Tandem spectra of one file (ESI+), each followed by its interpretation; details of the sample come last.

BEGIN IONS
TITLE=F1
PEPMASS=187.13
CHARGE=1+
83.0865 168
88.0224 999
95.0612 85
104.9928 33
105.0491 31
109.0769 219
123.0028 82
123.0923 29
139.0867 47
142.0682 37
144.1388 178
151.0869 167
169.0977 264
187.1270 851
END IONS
Unknown. Eluted at 8.3 min.

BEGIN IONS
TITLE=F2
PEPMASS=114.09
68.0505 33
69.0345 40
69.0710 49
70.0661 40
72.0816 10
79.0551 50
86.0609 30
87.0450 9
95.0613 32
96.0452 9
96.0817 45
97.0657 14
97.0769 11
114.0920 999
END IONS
Small ions: 72.0816 C4H10N+, 70.0661 C4H8N+, 68.0505 C4H6N+. Eluted at 8.3 min.

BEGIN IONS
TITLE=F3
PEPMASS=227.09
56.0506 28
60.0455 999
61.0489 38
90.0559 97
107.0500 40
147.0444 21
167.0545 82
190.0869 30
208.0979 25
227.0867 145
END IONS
Small ions: 90.0559 C3H8NO2+, 60.0455 C2H6NO+. Eluted at 8.3 min.

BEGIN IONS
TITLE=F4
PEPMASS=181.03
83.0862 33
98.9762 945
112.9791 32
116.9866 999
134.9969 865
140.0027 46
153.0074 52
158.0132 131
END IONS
Likely calcium adduct ion: CaC9H10Na+. Confidence 0.95. Eluted at 8.4 min.

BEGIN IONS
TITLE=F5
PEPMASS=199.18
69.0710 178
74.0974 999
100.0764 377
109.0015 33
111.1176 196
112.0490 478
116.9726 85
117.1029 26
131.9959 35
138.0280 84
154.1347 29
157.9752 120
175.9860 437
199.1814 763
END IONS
Small ions: 111.1176 C8H15+, 100.0764 C5H10NO+, 74.0974 C4H12N+, 69.0710 C5H9+. Eluted at 8.2 min.

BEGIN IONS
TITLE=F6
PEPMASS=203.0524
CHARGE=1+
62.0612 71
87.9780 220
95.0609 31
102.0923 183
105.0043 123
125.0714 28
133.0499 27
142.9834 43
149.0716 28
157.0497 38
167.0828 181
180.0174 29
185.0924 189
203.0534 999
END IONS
No confident match or formula. Eluted at 8.4 min.

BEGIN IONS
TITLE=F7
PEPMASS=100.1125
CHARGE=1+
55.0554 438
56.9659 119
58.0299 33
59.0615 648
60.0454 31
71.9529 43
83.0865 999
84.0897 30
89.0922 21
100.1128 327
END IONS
Small ions: 83.0865 C6H11+. Eluted at 8.4 min.

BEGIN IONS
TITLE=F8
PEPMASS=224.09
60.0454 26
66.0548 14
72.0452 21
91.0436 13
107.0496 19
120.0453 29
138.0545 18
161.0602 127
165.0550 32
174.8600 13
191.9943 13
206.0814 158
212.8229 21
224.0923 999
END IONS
Small ions: 72.0452 C3H6NO+, 60.0454 C2H6NO+. Eluted at 8.2 min.

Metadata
Organism or sample type: Caulobacter_sp
Instrument: Q Exactive
Preparation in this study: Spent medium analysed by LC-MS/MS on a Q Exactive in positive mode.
Sample metadata: material: spent medium; treatment: bacterial isolate incubation in plant exudates; method: Q Exactive, positive mode, LC-MS/MS; strain: URHA0033
Title: Avena isolates exudates uptake
MassIVE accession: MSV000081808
